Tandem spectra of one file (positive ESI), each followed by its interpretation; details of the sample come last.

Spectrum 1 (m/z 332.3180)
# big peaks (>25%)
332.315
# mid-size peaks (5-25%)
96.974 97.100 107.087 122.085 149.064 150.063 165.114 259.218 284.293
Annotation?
Best ion formula, uncertain: C19H42NO3+. This scan alone may not settle the call. RT = 3.7 min

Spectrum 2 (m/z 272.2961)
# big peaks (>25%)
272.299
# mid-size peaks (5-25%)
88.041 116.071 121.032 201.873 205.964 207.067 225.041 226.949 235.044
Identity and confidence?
Best ion formula, uncertain: C17H38NO+. This scan alone may not settle the call. RT = 3.6 min

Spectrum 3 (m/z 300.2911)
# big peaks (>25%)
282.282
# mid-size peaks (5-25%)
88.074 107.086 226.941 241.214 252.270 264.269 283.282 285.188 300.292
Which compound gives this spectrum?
Likely formula C18H37NO2 ([M+H]+, ion C18H38NO2+). Confidence 0.77. RT = 3.6 min.
Annotated peaks: 107.086 C8H11+; 252.270 C17H34N+; 264.269 C18H34N+; 282.282 C18H36NO+; 300.292 precursor

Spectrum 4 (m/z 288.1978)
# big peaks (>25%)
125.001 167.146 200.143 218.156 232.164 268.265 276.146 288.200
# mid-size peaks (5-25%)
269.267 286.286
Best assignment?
Best ion formula, uncertain: C18H26NO2+. This scan alone may not settle the call. Some main peaks are unassigned, so the spectrum may be mixed. RT = 3.5 min

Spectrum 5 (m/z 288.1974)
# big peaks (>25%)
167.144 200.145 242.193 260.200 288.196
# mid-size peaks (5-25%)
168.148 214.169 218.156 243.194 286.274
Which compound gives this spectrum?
Best ion formula, uncertain: C18H26NO2+. Confidence 0.80. RT = 3.6 min.
Annotated peaks: 167.144 C11H19O+; 200.145 C14H18N+; 218.156 C14H20NO+; 242.193 C17H24N+; 260.200 C17H26NO+; 288.196 precursor

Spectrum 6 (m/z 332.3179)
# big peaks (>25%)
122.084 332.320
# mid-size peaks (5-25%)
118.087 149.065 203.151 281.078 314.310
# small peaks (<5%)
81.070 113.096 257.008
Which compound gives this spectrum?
Best ion formula, uncertain: C19H42NO3+. This scan alone may not settle the call. RT = 3.6 min

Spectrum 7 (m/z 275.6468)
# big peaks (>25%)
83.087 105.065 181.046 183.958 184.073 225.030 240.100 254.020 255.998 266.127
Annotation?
No confident formula. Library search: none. RT = 3.6 min

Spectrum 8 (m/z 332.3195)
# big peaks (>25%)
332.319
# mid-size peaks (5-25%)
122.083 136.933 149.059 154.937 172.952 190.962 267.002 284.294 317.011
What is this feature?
Best ion formula, uncertain: C19H42NO3+. This scan alone may not settle the call. RT = 3.7 min

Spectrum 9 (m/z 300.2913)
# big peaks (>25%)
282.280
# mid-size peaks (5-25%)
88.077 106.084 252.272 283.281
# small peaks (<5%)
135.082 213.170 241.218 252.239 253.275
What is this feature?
Likely formula C18H37NO2 ([M+H]+, ion C18H38NO2+). Confidence 0.76. RT = 3.6 min.
Annotated peaks: 88.077 C4H10NO+; 241.218 C15H29O2+; 252.272 C17H34N+; 282.280 C18H36NO+

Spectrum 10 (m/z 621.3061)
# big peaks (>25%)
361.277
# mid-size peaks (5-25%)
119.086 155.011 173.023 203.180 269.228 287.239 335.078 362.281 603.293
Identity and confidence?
Likely the lipid LPI 20:4 (C29H49O12P, [M+H]+). Confidence 0.87. RT = 3.7 min.
Annotated peaks: 119.086 C9H11+; 155.011 C3H8O5P+; 203.180 C15H23+; 269.228 C20H29+; 287.239 C20H31O+; 361.277 C23H37O3+; 603.293 C29H48O11P+

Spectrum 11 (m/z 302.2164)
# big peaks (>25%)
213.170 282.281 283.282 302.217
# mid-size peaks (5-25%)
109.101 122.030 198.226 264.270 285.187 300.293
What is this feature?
Best ion formula, uncertain: C16H32NO2S+. This scan alone may not settle the call. RT = 3.6 min

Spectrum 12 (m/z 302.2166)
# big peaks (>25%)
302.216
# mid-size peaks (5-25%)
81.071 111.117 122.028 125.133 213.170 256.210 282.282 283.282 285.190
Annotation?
Likely formula C16H31NO2S ([M+H]+, ion C16H32NO2S+). Likely class: Carboxylic acids and derivatives. This scan alone may not settle the call. Confidence 0.85. RT = 3.7 min.
Ranked candidates for C16H31NO2S [M+H]+: 2-dodecyl-1,3-thiazolidine-4-carboxylic acid, CCCCCCCCCCCCC1NC(C(=O)O)CS1 0.39; other 0.61
Annotated peaks: 81.071 C6H9+; 111.117 C8H15+; 122.028 C3H8NO2S+; 125.133 C9H17+; 213.170 C13H25S+; 256.210 C15H30NS+; 285.190 C16H29O2S+; 302.216 precursor

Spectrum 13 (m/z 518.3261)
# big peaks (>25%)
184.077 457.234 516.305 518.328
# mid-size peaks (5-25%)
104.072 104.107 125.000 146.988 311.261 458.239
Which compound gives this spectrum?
Tentatively the lipid LPC 18:3 (C26H48NO7P, [M+H]+). Confidence 0.58. RT = 3.6 min.
Annotated peaks: 104.072 C4H10NO2+; 104.107 C5H14NO+; 125.000 C2H6O4P+; 184.077 C12H10NO+; 311.261 C19H35O3+; 518.328 precursor

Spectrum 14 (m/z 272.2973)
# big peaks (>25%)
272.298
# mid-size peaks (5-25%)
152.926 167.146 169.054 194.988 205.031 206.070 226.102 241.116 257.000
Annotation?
Best ion formula, uncertain: C17H38NO+. This scan alone may not settle the call. RT = 3.6 min

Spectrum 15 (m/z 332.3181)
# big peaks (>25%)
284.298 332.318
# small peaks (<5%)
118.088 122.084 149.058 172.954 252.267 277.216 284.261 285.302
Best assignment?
Likely formula C19H41NO3 ([M+H]+, ion C19H42NO3+). Confidence 0.74. RT = 3.7 min.
Ranked candidates for C19H41NO3 [M+H]+: CCCCCCCCCCCCCCC[N+]([O-])(CCO)CCO (in silico) 0.20; other 0.80
Annotated peaks: 118.088 C5H12NO2+; 122.084 C4H12NO3+; 284.261 C17H34NO2+; 284.298 C18H38NO+; 332.318 precursor

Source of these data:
Acquired on: maXis
Run type: pooled QC
Dataset: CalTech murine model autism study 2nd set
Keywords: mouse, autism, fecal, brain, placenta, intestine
